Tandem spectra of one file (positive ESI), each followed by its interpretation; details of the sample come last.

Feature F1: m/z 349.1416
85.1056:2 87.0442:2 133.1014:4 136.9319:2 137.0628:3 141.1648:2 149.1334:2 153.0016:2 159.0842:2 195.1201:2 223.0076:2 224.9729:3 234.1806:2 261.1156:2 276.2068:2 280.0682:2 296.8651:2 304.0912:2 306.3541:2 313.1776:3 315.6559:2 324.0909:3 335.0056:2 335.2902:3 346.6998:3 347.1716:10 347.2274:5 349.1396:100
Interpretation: Best ion formula, uncertain: C20H22NaO4+. A better scan would help confirm this. Elutes at 420 s.

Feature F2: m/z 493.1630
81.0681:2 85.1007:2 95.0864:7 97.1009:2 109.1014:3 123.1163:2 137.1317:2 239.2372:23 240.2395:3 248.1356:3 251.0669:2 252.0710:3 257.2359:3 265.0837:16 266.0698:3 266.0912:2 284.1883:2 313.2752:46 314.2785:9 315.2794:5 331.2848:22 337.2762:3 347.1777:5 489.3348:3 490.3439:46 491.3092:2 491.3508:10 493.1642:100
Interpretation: Best ion formula, uncertain: C29H26NaO6+. A better scan would help confirm this. Much of the strong signal is not assigned to this ion. Elutes at 421 s.

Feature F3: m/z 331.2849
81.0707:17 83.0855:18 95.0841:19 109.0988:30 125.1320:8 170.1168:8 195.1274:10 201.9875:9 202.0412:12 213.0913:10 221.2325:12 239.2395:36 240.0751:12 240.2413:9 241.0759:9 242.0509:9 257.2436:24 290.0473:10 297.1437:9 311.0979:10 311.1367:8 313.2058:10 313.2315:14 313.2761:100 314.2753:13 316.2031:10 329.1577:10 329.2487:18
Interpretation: Composition C19H39O4+; not identified further. Much of the strong signal is not assigned to this ion. Elutes at 423 s.

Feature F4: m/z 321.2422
79.0556:10 91.0531:9 95.0484:10[C6H7O+] 97.0640:18[C6H9O+] 105.0703:11[C8H9+] 107.0484:8[C7H7O+] 107.0850:92[C8H11+] 125.0977:17 131.0868:8 133.1027:16 135.0785:11 145.0996:23 147.1166:14[C11H15+] 149.0962:20[C10H13O+] 171.1157:8[C13H15+] 194.0356:9 199.1315:13 217.1432:34 229.1925:8 239.1870:9 257.1900:20[C18H25O+ (loss of C2H8O2)] 273.1891:8 275.1998:100[C18H27O2+ (loss of C2H6O)] 276.2038:15 277.1792:9[C17H25O3+ (loss of C3H8)] 281.0829:42 303.2359:12 321.2456:23[C20H33O3+ (precursor)]
Interpretation: Composition C20H33O3+; not identified further. A better scan would help confirm this. Confidence 0.96. Elutes at 425 s.

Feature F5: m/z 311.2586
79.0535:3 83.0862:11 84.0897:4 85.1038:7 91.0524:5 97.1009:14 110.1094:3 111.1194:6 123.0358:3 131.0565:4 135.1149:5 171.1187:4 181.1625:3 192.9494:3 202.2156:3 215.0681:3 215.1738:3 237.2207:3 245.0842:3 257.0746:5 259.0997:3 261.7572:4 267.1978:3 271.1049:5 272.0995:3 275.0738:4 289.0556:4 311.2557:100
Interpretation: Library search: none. No confident formula. Small ions: 97.1009 C7H13+. Elutes at 426 s.

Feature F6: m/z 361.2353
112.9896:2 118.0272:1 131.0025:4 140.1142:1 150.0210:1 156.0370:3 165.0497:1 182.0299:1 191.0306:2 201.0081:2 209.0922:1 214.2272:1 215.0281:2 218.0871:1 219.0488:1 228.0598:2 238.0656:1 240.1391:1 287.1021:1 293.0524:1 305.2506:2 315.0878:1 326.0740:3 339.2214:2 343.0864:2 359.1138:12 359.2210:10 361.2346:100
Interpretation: Best ion formula, uncertain: C20H34NaO4+. A better scan would help confirm this. Elutes at 427 s.

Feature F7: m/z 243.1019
81.0708:4 129.0696:13[C10H9+] 131.0495:33[C9H7O+] 132.0477:4 143.0508:7 147.1204:5 159.0428:5 161.0555:6 169.1208:5 171.0431:5[C11H7O2+ (loss of C4H8O)] 173.0605:24[C11H9O2+ (loss of C4H6O)] 175.0405:19 177.0524:14 182.0444:5 185.0639:9 187.0407:9 187.0717:5 188.1134:5 189.0543:100[C11H9O3+ (loss of C4H6)] 190.0580:9 198.0599:5 200.0762:6 201.0520:21 210.0711:5 210.1359:6 213.0525:11 218.0859:5 243.1023:97[C15H15O3+ (precursor)]
Interpretation: Composition C15H15O3+; not identified further. A better scan would help confirm this. Confidence 0.98. Elutes at 429 s.
Ranked candidates for C15H16O4 [M+H-H2O]+: Auraptenol, C=C(C)C(O)Cc1c(OC)ccc2ccc(=O)oc12 (28%); Micromarin F, COc1ccc2ccc(=O)oc2c1CC=C(C)CO (3%); none of these (69%)

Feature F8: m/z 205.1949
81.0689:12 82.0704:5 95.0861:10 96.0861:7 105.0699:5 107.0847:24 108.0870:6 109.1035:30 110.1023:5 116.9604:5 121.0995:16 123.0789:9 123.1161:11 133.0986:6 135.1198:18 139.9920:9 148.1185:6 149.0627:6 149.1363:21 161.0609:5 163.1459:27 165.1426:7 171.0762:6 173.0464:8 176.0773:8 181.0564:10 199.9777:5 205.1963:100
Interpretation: Composition C15H25+; not identified further. Elutes at 430 s.

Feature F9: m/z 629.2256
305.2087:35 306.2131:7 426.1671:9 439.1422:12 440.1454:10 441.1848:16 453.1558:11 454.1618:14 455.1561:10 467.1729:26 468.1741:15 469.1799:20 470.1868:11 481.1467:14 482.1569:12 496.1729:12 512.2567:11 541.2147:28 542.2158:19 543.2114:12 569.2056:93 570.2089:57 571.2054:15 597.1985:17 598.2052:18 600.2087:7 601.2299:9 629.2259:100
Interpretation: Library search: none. No confident formula. Precursor loses CH4O to 597.1985, C6H10O5 to 467.1729. Elutes at 431 s.

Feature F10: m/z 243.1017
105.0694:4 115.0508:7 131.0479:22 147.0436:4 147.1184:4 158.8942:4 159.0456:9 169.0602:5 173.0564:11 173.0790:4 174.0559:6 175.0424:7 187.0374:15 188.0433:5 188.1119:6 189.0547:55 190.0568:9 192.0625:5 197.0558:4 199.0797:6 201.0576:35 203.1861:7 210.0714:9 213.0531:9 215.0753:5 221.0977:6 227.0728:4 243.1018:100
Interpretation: Composition C15H15O3+; not identified further. A better scan would help confirm this. Elutes at 432 s.

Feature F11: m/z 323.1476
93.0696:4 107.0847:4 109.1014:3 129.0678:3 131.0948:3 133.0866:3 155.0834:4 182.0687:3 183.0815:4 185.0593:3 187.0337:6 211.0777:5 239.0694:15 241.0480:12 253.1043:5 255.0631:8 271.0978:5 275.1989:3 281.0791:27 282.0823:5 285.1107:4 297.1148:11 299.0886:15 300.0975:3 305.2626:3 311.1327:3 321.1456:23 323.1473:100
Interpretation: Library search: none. No confident formula. Small ions: 109.1014 C8H13+, 93.0696 C7H9+. Elutes at 432 s.

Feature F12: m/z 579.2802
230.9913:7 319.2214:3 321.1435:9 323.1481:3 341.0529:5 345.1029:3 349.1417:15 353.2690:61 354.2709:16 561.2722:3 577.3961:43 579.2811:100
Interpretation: Best ion formula, uncertain: C25H48NaO11S+. A better scan would help confirm this. Elutes at 433 s.

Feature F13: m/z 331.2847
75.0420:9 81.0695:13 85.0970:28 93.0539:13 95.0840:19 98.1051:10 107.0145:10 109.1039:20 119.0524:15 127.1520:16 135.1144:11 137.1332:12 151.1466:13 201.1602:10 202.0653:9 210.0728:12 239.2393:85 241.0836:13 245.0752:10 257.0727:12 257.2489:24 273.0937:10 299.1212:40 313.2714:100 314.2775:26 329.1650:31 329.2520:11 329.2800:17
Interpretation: Composition C19H39O4+; not identified further. Much of the strong signal is not assigned to this ion. Elutes at 434 s.

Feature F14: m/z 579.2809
230.9933:3[C6H8NaO6S+] 248.9990:4 341.0496:3 349.1396:11 353.2664:65[C19H38NaO4+] 354.2699:13 355.2733:3 561.2781:5 577.3218:6 577.3929:18 579.2820:100[C25H48NaO11S+ (precursor)]
Interpretation: Tentatively the lipid SQMG 16:0 (C25H48O11S, [M+Na]+). A better scan would help confirm this. Confidence 0.69. Elutes at 434 s.

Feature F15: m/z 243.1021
115.0576:7 117.0749:4 131.0487:54[C9H7O+] 132.0607:5 145.0636:8 152.0607:6 161.0534:4 165.0679:5 171.0464:7 173.0599:9[C11H9O2+ (loss of C4H6O)] 174.0612:5 176.0377:10 177.0322:6 177.0548:7[C10H9O3+ (loss of C5H6)] 182.0683:5 184.0846:4 186.0322:5 187.0362:11 189.0546:64[C11H9O3+ (loss of C4H6)] 190.0572:10 197.0586:5[C13H9O2+ (loss of C2H6O)] 201.0558:23 201.0967:5 202.0594:5 213.0522:6 214.0569:4 232.0136:4 243.1018:100[C15H15O3+ (precursor)]
Interpretation: Composition C15H15O3+; not identified further. A better scan would help confirm this. Confidence 0.98. Elutes at 434 s.
Ranked candidates: Auraptenol, C=C(C)C(O)Cc1c(OC)ccc2ccc(=O)oc12 as [M+H-H2O]+ (19%); 8-(2,3-dihydroxypentyl)-7-methoxychromen-2-one, CCC(O)C(O)Cc1c(OC)ccc2ccc(=O)oc12 as [M+H-2H2O]+ (3%); none of these (78%)

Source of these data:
Organism or sample type: Citrus sinensis
Instrument: maXis 4G
Preparation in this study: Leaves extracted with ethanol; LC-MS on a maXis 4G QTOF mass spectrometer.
Material: leaf
Method: maXis 4G LC-MS
Extract: ethanol
Dataset: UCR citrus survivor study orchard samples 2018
